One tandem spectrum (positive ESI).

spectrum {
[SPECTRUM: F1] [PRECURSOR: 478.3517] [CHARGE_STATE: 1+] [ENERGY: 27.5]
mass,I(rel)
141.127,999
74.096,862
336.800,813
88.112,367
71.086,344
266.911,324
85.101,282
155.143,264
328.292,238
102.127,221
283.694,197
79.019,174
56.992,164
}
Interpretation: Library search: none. No confident formula. Low-mass fragments fit 155.143 C10H19O+, 141.127 C9H17O+, 102.127 C6H16N+, 88.112 C5H14N+, 85.101 C6H13+, 74.096 C4H12N+, 71.086 C5H11+. Retention 0.1 min.

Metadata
Mass spectrometer: Thermo Q Exactive Orbitrap
Run details: method: positive mode; run type: pooled QC; genotype: CHCHD10 S55L Het; chromatography: Reversed phase; Imtakt Cadenza CD-C18 (150 x 2.1mm, 3um); material: Heart
Dataset: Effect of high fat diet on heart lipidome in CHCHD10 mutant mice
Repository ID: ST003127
